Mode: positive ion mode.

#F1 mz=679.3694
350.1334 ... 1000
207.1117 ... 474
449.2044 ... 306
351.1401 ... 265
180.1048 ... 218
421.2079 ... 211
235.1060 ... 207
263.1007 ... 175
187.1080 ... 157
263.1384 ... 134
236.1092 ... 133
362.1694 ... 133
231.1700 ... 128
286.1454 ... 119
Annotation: Formula: undetermined. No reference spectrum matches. Retention 295 s.

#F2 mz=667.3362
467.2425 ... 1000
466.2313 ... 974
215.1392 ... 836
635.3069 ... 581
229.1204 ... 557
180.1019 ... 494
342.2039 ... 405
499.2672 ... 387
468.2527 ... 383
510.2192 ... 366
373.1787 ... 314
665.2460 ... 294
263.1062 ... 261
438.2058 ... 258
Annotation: Mass differences fit CH4O to 635.3069. Formula: undetermined. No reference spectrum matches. Retention 296 s.

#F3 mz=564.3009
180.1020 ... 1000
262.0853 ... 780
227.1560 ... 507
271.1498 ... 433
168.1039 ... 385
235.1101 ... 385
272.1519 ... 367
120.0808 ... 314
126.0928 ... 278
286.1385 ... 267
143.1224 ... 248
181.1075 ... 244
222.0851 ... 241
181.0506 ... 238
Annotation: Low-mass fragments fit 126.0928 C7H12NO+, 120.0808 C8H10N+. Often a marker: 120.0808 (phenylalanine immonium); isomers are possible. Formula: undetermined. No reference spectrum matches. Retention 297 s.

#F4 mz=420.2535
234.1503 ... 1000 <C14H20NO2+ loss of C8H14N2O3>
174.1293 ... 421 <C12H16N+>
168.1026 ... 189 <C9H14NO2+>
235.1530 ... 173
216.1403 ... 124 <C14H18NO+>
295.1679 ... 122 <C15H23N2O4+ loss of C7H11NO>
251.1779 ... 69 <C14H23N2O2+ loss of C8H11NO3>
420.2535 ... 66 <C22H34N3O5+ (precursor)>
180.1017 ... 61 <C10H14NO2+>
126.0915 ... 60 <C7H12NO+>
359.2357 ... 57 <C21H31N2O3+ loss of CH3NO2>
128.0720 ... 56 <C6H10NO2+>
190.1596 ... 55 <C13H20N+>
175.1351 ... 54
Annotation: Best ion formula, uncertain: C22H34N3O5+. Retention 298 s.

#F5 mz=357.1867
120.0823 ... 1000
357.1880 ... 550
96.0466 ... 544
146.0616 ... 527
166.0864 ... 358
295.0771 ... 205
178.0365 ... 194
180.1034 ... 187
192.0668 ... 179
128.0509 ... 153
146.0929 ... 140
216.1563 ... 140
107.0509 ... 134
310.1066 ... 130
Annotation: Low-mass fragments fit 128.0509 C9H6N+, 120.0823 C8H10N+. Often a marker: 120.0823 (phenylalanine immonium); isomers are possible. Formula: undetermined. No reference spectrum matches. Retention 300 s.

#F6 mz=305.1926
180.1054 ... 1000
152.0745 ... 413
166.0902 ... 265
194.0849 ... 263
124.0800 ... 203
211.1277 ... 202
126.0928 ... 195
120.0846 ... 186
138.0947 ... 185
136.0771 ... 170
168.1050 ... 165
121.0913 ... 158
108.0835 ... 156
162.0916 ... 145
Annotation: Low-mass fragments fit 126.0928 C7H12NO+. Formula: undetermined. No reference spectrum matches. Retention 305 s.

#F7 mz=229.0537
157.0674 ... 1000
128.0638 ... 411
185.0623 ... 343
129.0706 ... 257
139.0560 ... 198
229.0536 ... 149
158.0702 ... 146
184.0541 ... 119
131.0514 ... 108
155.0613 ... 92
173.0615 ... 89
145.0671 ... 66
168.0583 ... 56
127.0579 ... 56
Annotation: Mass differences fit CO2 to 185.0623. Formula: undetermined. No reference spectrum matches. Retention 307 s.

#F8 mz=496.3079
184.0747 ... 1000 <C5H15NO4P+>
166.0641 ... 125 <C5H13NO3P+>
104.1084 ... 107 <C5H14NO+>
478.2998 ... 91
185.0759 ... 89
266.1533 ... 79 <C11H25NO4P+>
125.0010 ... 73 <C2H6O4P+>
180.1025 ... 67 <C10H14NO2+>
475.3667 ... 40
350.1350 ... 34
194.0835 ... 25
137.0604 ... 23
120.0822 ... 23
338.1292 ... 22
Annotation: A weak lead: PC 15:0, C23H46NO8P, [M+H]+. Retention 308 s.

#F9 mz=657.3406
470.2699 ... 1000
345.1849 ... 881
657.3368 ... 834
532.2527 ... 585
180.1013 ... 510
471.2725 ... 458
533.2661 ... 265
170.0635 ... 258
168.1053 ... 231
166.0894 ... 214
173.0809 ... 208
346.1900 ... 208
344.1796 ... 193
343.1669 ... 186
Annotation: Formula: undetermined. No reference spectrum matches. Retention 308 s.

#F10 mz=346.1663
286.1426 ... 1000
268.1351 ... 928 <C17H18NO2+ loss of C2H6O3>
256.1331 ... 878 <C16H18NO2+ loss of C3H6O3>
168.0819 ... 607 <C12H10N+ loss of C7H14O5>
226.1233 ... 594 <C15H16NO+ loss of C4H8O4>
222.1278 ... 471 <C16H16N+ loss of C3H8O5>
156.0805 ... 461 <C11H10N+ loss of C8H14O5>
182.0958 ... 434
238.1222 ... 370 <C16H16NO+ loss of C3H8O4>
287.1484 ... 345
166.0851 ... 311
210.1292 ... 306 <C15H16N+ loss of C4H8O5>
257.1399 ... 289 <C13H21O5+ loss of C6H3N>
231.1387 ... 264 <C15H19O2+ loss of C4H5NO3>
Annotation: Best ion formula, uncertain: C19H24NO5+. Retention 314 s.
Chance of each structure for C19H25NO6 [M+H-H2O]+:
CC(=O)OCC12CCC(C)=CC1OC1C3(O)N=C(C)OC3C2(C)C12CO2: 21%
not listed: 79%

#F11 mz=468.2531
180.1028 ... 1000 <C10H14NO2+>
303.1736 ... 215
347.1613 ... 214 <C18H23N2O5+ loss of C8H11N>
258.1389 ... 106 <C15H18N2O2+•>
286.1344 ... 88
244.1246 ... 78
408.1389 ... 67
432.1403 ... 62
364.1153 ... 60
168.0657 ... 57 <C8H10NO3+>
120.0815 ... 54 <C8H10N+>
156.0772 ... 52 <C6H10N3O2+>
256.1237 ... 52
177.1027 ... 50 <C10H13N2O+>
Annotation: Best ion formula, uncertain: C26H34N3O5+. Retention 316 s.

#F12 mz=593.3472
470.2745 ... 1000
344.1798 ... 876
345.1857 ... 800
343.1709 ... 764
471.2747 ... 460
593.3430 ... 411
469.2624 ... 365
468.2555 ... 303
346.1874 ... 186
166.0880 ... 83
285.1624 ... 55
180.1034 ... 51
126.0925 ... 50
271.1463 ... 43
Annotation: Low-mass fragments fit 166.0880 C9H12NO2+, 126.0925 C7H12NO+. Formula: undetermined. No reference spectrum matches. Retention 319 s.

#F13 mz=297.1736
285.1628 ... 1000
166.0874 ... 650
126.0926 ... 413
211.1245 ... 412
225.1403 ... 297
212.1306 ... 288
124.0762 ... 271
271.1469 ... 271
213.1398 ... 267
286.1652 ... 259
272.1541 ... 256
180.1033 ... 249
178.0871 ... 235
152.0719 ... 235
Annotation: Low-mass fragments fit 126.0926 C7H12NO+. Formula: undetermined. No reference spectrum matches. Retention 319 s.

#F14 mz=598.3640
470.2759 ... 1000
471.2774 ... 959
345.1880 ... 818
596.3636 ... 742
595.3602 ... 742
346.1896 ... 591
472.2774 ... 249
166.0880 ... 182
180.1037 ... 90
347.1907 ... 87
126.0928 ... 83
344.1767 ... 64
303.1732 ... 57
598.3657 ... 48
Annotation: Low-mass fragments fit 166.0880 C9H12NO2+, 126.0928 C7H12NO+. Formula: undetermined. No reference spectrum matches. Retention 320 s.

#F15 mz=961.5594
375.2571 ... 1000
481.2838 ... 970 <C26H41O8+>
445.2627 ... 824 <C26H37O6+>
315.2342 ... 592 <C21H31O2+>
387.2200 ... 493 <C23H31O5+>
369.2101 ... 421
427.2519 ... 328 <C26H35O5+>
385.2407 ... 314 <C24H33O4+>
405.2314 ... 294 <C23H33O6+>
482.2871 ... 286
403.2515 ... 282 <C24H35O5+>
376.2584 ... 259
327.1980 ... 238 <C21H27O3+>
357.2451 ... 230 <C23H33O3+>
Annotation: Best ion formula, uncertain: C52H81O16+. Retention 325 s.

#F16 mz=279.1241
149.0597 ... 1000 <C9H9O2+ loss of C6H10O3>
105.0711 ... 376 <C8H9+ loss of C7H10O5>
261.1145 ... 298 <C15H17O4+ loss of H2O>
131.0514 ... 249
279.1224 ... 177 <C15H19O5+ (precursor)>
131.0840 ... 126
200.0831 ... 101 <C13H12O2+•>
263.1232 ... 89
262.1166 ... 82
243.1022 ... 80 <C15H15O3+ loss of 2 H2O>
150.0625 ... 79
132.0605 ... 78
104.0655 ... 70
103.0562 ... 58
Annotation: Best ion formula, uncertain: C15H19O5+. This ion alone may not settle the call. Retention 327 s.

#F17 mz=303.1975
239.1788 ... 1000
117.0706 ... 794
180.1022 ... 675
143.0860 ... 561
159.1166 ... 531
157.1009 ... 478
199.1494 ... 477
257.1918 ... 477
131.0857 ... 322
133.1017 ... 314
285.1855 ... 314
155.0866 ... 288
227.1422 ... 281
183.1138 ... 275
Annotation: Mass differences fit H2O to 285.1855, CH2O2 to 257.1918. Low-mass fragments fit 155.0866 C12H11+, 143.0860 C11H11+, 133.1017 C10H13+, 131.0857 C10H11+, 117.0706 C9H9+. Formula: undetermined. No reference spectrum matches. Retention 331 s.

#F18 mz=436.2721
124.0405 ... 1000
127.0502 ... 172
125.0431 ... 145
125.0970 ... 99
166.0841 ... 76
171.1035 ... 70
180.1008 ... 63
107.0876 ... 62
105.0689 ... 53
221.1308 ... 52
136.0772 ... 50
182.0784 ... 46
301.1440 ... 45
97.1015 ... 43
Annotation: Low-mass fragments fit 127.0502 C5H7N2O2+, 125.0970 C8H13O+, 124.0405 C6H6NO2+. Formula: undetermined. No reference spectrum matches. Retention 331 s.

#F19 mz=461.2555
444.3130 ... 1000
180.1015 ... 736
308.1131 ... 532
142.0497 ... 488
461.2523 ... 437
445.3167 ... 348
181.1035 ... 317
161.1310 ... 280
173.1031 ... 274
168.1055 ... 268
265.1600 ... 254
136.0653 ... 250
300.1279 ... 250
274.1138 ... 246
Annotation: Low-mass fragments fit 173.1031 C6H13N4O2+, 142.0497 C6H8NO3+. Formula: undetermined. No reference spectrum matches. Retention 337 s.

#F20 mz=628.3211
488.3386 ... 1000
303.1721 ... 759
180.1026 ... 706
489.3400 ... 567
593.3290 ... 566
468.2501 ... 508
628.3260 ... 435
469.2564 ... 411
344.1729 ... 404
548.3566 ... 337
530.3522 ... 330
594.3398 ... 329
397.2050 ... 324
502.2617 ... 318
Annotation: Formula: undetermined. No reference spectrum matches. Retention 338 s.

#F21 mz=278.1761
168.1395 ... 1000 <C10H18NO+ loss of C6H6O2>
149.0592 ... 981
112.0768 ... 871 <C6H10NO+ loss of C10H14O2>
278.1751 ... 659 <C16H24NO3+ (precursor)>
123.0444 ... 514 <C7H7O2+ loss of C9H17NO>
131.0498 ... 445 <C9H7O+ loss of C7H17NO2>
193.0860 ... 363 <C11H13O3+ loss of C5H11N>
147.0812 ... 261 <C10H11O+ loss of C6H13NO2>
133.0635 ... 237
169.1443 ... 183
260.1635 ... 132
252.1253 ... 118
103.0558 ... 115
149.0224 ... 114
Annotation: C16H24NO3+; most likely C16H23NO3 as [M+H]+. No structure assigned. Retention 339 s.
Chance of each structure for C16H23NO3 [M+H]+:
O=C(CCCCc1ccc(O)c(O)c1)N1CCCCC1: 44%
not listed: 56%

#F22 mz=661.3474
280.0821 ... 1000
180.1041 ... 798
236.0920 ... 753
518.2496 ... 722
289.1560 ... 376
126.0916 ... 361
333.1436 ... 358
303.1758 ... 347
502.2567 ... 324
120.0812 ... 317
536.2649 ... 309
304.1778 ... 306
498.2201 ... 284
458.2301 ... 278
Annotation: Low-mass fragments fit 120.0812 C8H10N+. Often a marker: 120.0812 (phenylalanine immonium); isomers are possible. Formula: undetermined. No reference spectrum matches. Retention 341 s.

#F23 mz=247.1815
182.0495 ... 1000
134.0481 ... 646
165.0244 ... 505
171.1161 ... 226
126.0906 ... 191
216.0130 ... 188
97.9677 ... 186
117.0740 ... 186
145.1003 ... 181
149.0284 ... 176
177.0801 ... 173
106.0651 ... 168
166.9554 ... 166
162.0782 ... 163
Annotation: Low-mass fragments fit 106.0651 C7H8N+. Formula: undetermined. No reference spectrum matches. Retention 348 s.

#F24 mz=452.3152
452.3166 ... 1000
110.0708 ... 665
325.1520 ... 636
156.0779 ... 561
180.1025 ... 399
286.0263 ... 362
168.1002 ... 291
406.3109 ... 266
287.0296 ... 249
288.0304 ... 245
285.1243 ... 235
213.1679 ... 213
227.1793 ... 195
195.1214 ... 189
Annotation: Best ion formula, uncertain: C24H42N3O5+. Retention 350 s.

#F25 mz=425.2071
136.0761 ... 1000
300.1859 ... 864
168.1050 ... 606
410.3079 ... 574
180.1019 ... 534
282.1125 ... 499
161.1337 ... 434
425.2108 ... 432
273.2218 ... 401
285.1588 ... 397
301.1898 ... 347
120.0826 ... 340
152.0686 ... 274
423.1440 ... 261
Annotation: Low-mass fragments fit 161.1337 C12H17+. Formula: undetermined. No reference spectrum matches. Retention 351 s.

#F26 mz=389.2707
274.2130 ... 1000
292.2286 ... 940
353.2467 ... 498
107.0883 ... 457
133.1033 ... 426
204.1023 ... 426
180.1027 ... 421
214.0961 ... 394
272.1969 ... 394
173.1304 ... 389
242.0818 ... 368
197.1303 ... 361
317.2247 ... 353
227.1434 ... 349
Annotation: Best ion formula, uncertain: C24H37O4+. Much of the strong signal is not assigned to this ion. Retention 354 s.

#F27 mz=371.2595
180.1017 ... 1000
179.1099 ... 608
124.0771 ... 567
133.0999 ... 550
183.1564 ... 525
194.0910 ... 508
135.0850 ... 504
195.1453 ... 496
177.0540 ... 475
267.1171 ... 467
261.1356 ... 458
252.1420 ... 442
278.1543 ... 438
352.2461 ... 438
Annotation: Best ion formula, uncertain: C24H35O3+. A better scan would help confirm this. Much of the strong signal is not assigned to this ion. Retention 354 s.

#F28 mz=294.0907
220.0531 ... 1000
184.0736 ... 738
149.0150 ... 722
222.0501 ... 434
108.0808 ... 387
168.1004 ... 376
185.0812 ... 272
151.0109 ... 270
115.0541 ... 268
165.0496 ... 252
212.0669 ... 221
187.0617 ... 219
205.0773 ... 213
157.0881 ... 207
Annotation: Low-mass fragments fit 115.0541 C9H7+, 108.0808 C7H10N+. Formula: undetermined. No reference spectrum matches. Retention 359 s.

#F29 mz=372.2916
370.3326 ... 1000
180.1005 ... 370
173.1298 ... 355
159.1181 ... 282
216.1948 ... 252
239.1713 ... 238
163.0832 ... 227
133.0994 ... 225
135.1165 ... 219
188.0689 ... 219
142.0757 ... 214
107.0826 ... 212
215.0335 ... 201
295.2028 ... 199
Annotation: Best ion formula, uncertain: C24H38NO2+. Much of the strong signal is not assigned to this ion. Retention 359 s.

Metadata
Sample origin: Homo sapiens
Mass spectrometer: maXis
Study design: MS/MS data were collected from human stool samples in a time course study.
Material: stool
Method: maXis instrument, MS/MS
Study: Human Stool Study from Human Stool
Keywords: Human, Time Course, Stool
Accession: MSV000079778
